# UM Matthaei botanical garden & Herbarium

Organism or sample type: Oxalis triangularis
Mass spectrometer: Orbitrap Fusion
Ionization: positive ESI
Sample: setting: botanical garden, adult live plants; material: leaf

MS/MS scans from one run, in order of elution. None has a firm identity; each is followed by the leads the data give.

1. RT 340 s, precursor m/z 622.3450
93.0702[0.205] <C7H9+>
121.1014[0.165] <C9H13+>
127.0398[0.092] <C6H7O3+>
153.1275[0.151] <C10H17O+>
181.1225[0.145] <C11H17O2+>
199.1484[0.114] <C15H19+>
285.2211[0.322] <C20H29O+>
303.2311[0.444]
321.2419[1.000] <C20H33O3+>
339.2523[0.139] <C20H35O4+>
Call: Likely formula C29H48O13 ([M+NH4]+, ion C29H52NO13+). Another ion of the same compound would help confirm this. (p = 0.77)

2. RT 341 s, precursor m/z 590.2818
72.9735[0.060]
118.9923[0.060]
178.8274[0.058]
214.1797[0.790] <C12H24NO2+>
226.1439[0.236] <C12H20NO3+>
244.1542[1.000] <C12H22NO4+>
342.2273[0.367] <C18H32NO5+>
351.7504[0.065]
492.2079[0.120] <C21H34NO12+>
572.2654[0.064]
Call: Tentative composition C27H44NO13+. This scan alone may not settle the call. (p = 0.89)

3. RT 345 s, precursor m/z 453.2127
107.0859[0.089] <C8H11+>
119.0341[0.052] <C4H7O4+>
121.1014[0.051] <C9H13+>
133.1012[1.000] <C10H13+>
135.0805[0.062] <C9H11O+>
137.0961[0.535] <C9H13O+>
149.0960[0.048] <C10H13O+>
149.1326[0.095] <C11H17+>
173.1324[0.076] <C13H17+>
191.1430[0.497] <C13H19O+>
Call: Tentative composition C23H33O9+. This scan alone may not settle the call. (p = 0.82)

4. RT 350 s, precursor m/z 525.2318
259.1671[0.030] <C15H24NaO2+>
277.1770[0.119] <C15H26NaO3+>
289.0529[0.030] <C9H14NaO9+>
315.1032[0.015]
439.2294[0.205] <C21H36NaO8+>
481.2409[0.472] <C23H38NaO9+>
525.2307[1.000] <C24H38NaO11+ precursor>
Call: Likely formula C24H38O11 ([M+Na]+, ion C24H38NaO11+). (p = 0.89)

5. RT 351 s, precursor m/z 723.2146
283.0605[0.113] <C16H11O5+>
313.0703[1.000] <C17H13O6+>
323.0925[0.099] <C19H15O5+>
337.0702[0.583] <C19H13O6+>
351.0865[0.071] <C20H15O6+>
361.0695[0.115]
379.0811[0.472] <C21H15O7+>
525.1392[0.537] <C27H25O11+>
543.1497[0.305] <C27H27O12+>
561.1612[0.121] <C27H29O13+>
Call: Likely formula C33H38O18 ([M+H]+, ion C33H39O18+). (p = 0.71)

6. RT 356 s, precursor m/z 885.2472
163.0389[1.000] <C9H7O3+>
283.0604[0.049] <C16H11O5+>
307.0807[0.117] <C15H15O7+>
313.0704[0.684] <C17H13O6+>
337.0704[0.357] <C19H13O6+>
361.0706[0.048] <C21H13O6+>
379.0807[0.243] <C21H15O7+>
525.1392[0.343] <C27H25O11+>
543.1496[0.251] <C27H27O12+>
561.1602[0.158] <C27H29O13+>
Call: Tentative composition C42H45O21+. (p = 0.51)

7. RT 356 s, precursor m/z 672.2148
85.0290[0.052] <C4H5O2+>
97.0289[0.038]
109.0289[0.112] <C6H5O2+>
127.0392[0.126] <C6H7O3+>
139.0388[0.046] <C7H7O3+>
167.0338[0.075] <C8H7O4+>
181.0495[1.000] <C9H9O4+>
199.0604[0.152] <C9H11O5+>
265.0691[0.036]
471.1466[0.052]
Call: Likely formula C29H34O17 ([M+NH4]+, ion C29H38NO17+). (p = 0.87)

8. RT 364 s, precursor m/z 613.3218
57.0276[0.026]
203.1315[0.038]
305.0584[0.042]
365.2635[0.046]
396.4448[0.038]
428.1641[0.043]
527.3181[0.080] <C26H48NaO9+>
569.3297[0.645] <C28H50NaO10+>
569.5337[0.045]
613.3199[1.000] <C29H50NaO12+ precursor>
Call: Tentative composition C29H50NaO12+. (p = 0.60)

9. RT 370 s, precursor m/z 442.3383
57.0343[0.079] <C3H5O+>
59.0499[1.000] <C3H7O+>
99.0809[0.030]
101.0965[0.031]
115.0757[0.044] <C6H11O2+>
117.0912[0.619] <C6H13O2+>
175.1329[0.231] <C9H19O3+>
233.1747[0.065] <C12H25O4+>
425.3094[0.053]
Call: Likely PPG (7), CC(O)COC(C)COC(C)COC(C)COC(C)COC(C)COC(C)CO (C21H44O8, [M+NH4]+). Likely class: Organooxygen compounds. (p = 0.86).
Ranked candidates for C21H44O8 [M+NH4]+: PPG (7), CC(O)COC(C)COC(C)COC(C)COC(C)COC(C)COC(C)CO, p=86%; CC(O)COCC(C)OCC(C)OCC(C)OCC(C)OCC(C)OCC(C)O, p=3%; none of these, p=11%

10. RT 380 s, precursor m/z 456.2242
85.0289[0.157] <C4H5O2+>
103.0758[0.085] <C5H11O2+>
105.0186[0.260] <C3H5O4+>
127.0391[0.204] <C6H7O3+>
131.0703[0.771] <C6H11O3+>
145.0496[0.140] <C6H9O4+>
173.1325[1.000] <C13H17+>
189.1124[0.069] <C9H17O4+>
215.1428[0.087] <C15H19O+>
231.0502[0.105] <C9H11O7+>
Call: Tentative composition C22H34NO9+. This spectrum alone may not be enough to confirm it. (p = 0.63)

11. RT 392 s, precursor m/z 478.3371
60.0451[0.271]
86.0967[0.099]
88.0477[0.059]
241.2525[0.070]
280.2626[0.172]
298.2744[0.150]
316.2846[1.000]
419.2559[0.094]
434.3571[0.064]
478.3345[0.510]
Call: Losses from the precursor: C6H10O5 to 316.2846, C6H12O6 to 298.2744. Candidate ion formulas, none certain: C24H48NO8+ (score 0.62, explains 63%). If C24H48NO8+: assigned ions: 316.2846 C18H38NO3+, 298.2744 C18H36NO2+, 241.2525 C16H33O+. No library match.

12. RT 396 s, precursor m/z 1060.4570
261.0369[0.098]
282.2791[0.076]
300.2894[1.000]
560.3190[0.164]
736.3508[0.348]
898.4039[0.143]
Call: Losses from the precursor: C6H10O5 to 898.4039, C12H20O10 to 736.3508. No confident formula. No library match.

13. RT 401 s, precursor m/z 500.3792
57.0344[0.083] <C3H5O+>
59.0499[1.000] <C3H7O+>
99.0810[0.034]
101.0963[0.031]
115.0757[0.056] <C6H11O2+>
117.0912[0.607] <C6H13O2+>
175.1330[0.211] <C9H19O3+>
233.1744[0.071] <C12H25O4+>
Call: Likely PPG (8), CC(O)COC(C)COC(C)COC(C)COC(C)COC(C)COC(C)COC(C)CO (C24H50O9, [M+NH4]+). (p = 0.72).
Ranked candidates for C24H50O9 [M+NH4]+: PPG (8), CC(O)COC(C)COC(C)COC(C)COC(C)COC(C)COC(C)COC(C)CO, p=72%; CC(O)COC(C)COC(C)COC(C)COCC(C)OCC(C)OCC(C)OCC(C)O, p=6%; none of these, p=22%

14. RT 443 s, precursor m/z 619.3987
147.0440[1.000] <C9H7O2+>
165.0546[0.683] <C9H9O3+>
175.1480[0.192] <C13H19+>
177.1638[0.265] <C13H21+>
189.1637[0.353] <C14H21+>
201.1636[0.378] <C15H21+>
203.1793[0.629] <C15H23+>
391.3356[0.181] <C29H43+>
409.3461[0.236] <C29H45O+>
437.3411[0.602] <C30H45O2+>
Call: Tentatively 3-O-cis-Coumaroylmaslinic acid, CC1(C)CCC2(C(=O)O)CCC3(C)C(=CCC4C5(C)CC(O)C(OC(=O)C=Cc6ccc(O)cc6)C(C)(C)C5CCC43C)C2C1 or a related isomer (C39H54O6, [M+H]+). (p = 0.52).
Ranked candidates for C39H54O6 [M+H]+: 3-O-cis-Coumaroylmaslinic acid, CC1(C)CCC2(C(=O)O)CCC3(C)C(=CCC4C5(C)CC(O)C(OC(=O)C=Cc6ccc(O)cc6)C(C)(C)C5CCC43C)C2C1, p=15%; CC1CCC2(C(=O)O)CCC3(C)C(=CCC4C5(C)CC(O)C(OC(=O)C=Cc6ccc(O)cc6)C(C)(C)C5CCC43C)C2C1C, p=9%; none of these, p=76%

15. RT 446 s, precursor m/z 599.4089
165.0909[0.361] <C10H13O2+>
181.1222[0.069] <C11H17O2+>
203.1433[0.161] <C14H19O+>
221.1535[1.000] <C14H21O2+>
247.1690[0.174] <C16H23O2+>
287.2001[0.114] <C19H27O2+>
391.2622[0.072]
427.2863[0.072] <C27H39O4+>
507.3445[0.062]
599.4105[0.359] <C40H55O4+ precursor>
Call: Tentative composition C40H55O4+. Likely class: Prenol lipids. (p = 0.76)
